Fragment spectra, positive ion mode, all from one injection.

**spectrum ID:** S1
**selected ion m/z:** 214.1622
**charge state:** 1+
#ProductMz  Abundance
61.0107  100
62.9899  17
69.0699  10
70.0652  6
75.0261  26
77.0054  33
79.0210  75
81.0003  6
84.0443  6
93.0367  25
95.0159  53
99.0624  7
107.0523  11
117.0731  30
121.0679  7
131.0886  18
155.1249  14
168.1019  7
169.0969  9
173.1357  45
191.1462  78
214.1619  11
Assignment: Tentative composition C12H24NS+. This spectrum alone may not be enough to confirm it. Much of the strong signal is not assigned to this ion. Retention time: 443 s.

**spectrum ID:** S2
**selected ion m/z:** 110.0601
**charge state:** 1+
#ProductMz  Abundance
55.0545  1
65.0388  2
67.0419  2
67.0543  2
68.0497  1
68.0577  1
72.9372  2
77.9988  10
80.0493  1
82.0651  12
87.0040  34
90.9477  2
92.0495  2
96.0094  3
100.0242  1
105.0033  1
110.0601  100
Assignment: Tentative composition C6H8NO+. Retention time: 443 s.

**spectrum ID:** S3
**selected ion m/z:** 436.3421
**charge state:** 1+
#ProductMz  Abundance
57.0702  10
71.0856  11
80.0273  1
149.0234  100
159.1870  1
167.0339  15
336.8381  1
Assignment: C26H46NO4+; most likely C26H42O4 as [M+NH4]+. No structure assigned. Estimated probability 0.93. Retention time: 445 s.
Fragment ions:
  167.0339: C8H7O4+
  149.0234: C8H5O3+
  71.0856: C5H11+
  57.0702: C4H9+
Chance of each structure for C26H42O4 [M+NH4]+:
  Dinonyl phthalate, CCCCCCCCCOC(=O)c1ccccc1C(=O)OCCCCCCCCC (0.11)
  Octyl decyl phthalate, CCCCCCCCCCOC(=O)c1ccccc1C(=O)OCCCCCCCC (0.05)
  1-O-heptyl 2-O-undecyl benzene-1,2-dicarboxylate, CCCCCCCCCCCOC(=O)c1ccccc1C(=O)OCCCCCCC (0.04)
  bis(2-ethylheptyl) benzene-1,2-dicarboxylate, CCCCCC(CC)COC(=O)c1ccccc1C(=O)OCC(CC)CCCCC (0.03)
  other (0.77)

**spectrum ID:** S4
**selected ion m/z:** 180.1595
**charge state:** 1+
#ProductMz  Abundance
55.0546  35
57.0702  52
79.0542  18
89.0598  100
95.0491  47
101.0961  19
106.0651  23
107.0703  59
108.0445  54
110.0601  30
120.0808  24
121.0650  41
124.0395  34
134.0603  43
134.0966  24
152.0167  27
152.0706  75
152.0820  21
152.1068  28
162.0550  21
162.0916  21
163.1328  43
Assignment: Tentative composition C8H22NO3+. Retention time: 445 s.

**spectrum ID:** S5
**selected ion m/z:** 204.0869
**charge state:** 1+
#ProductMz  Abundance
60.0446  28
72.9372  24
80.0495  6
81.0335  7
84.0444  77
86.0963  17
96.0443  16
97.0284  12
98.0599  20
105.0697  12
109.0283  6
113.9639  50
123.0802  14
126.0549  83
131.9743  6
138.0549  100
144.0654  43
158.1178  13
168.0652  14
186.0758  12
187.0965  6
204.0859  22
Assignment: Likely N-acetylglucosamine, CC(=O)NC1C(O)OC(CO)C(O)C1O or a close isomer (C8H15NO6, [M+H-H2O]+). Estimated probability 0.73. Retention time: 446 s.
Fragment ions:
  204.0859: C8H14NO5+ precursor
  186.0758: C8H12NO4+ (H2O lost)
  168.0652: C8H10NO3+ (2 H2O lost)
  144.0654: C6H10NO3+ (C2H4O2 lost)
  138.0549: C7H8NO2+ (CH6O3 lost)
  126.0549: C6H8NO2+ (C2H6O3 lost)
  109.0283: C6H5O2+ (C2H9NO3 lost)
  98.0599: C5H8NO+
  97.0284: C5H5O2+
  96.0443: C5H6NO+
  86.0963: C5H12N+
  84.0444: C4H6NO+
  81.0335: C5H5O+
  80.0495: C5H6N+
  60.0446: C2H6NO+
Chance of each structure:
  N-acetylglucosamine, CC(=O)NC1C(O)OC(CO)C(O)C1O as [M+H-H2O]+ (0.46)
  N-Acetyl-glucopyranosylamine, CC(=O)NC1OC(CO)C(O)C(O)C1O as [M+H-H2O]+ (0.10)
  CC1=NC2C(O1)OC(CO)C(O)C2O as [M+H]+ (0.04)
  other (0.40)

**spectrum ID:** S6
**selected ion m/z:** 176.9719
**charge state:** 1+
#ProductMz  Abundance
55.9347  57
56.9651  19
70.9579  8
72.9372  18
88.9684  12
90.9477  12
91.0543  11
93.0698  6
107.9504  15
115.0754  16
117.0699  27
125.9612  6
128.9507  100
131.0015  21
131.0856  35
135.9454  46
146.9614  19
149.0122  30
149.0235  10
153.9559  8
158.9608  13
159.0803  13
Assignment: Likely inorganic or metal-containing ion. Estimated probability 0.80. Retention time: 446 s.

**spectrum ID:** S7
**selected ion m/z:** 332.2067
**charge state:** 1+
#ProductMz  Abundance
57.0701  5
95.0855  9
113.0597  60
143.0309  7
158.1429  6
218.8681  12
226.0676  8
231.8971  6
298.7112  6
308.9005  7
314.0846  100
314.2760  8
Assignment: By mass alone: 113.0597 C6H9O2+, 95.0855 C7H11+, 57.0701 C4H9+. No formula scored well. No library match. Retention time: 447 s.

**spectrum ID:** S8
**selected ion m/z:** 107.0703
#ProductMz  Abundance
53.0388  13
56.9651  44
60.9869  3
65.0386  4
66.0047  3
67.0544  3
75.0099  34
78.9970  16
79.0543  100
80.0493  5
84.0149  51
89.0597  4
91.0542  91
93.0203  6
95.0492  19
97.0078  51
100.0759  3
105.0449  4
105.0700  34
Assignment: Composition C4H11O3+; not identified further. Much of the strong signal is not assigned to this ion. Retention time: 447 s.

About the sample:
Acquired on: Q Exactive
Study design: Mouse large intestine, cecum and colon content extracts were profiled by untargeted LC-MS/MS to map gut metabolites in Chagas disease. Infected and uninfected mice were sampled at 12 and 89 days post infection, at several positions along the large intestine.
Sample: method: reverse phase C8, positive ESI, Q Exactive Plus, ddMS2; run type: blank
Study: Mice GIMap Large-Intestine Positive
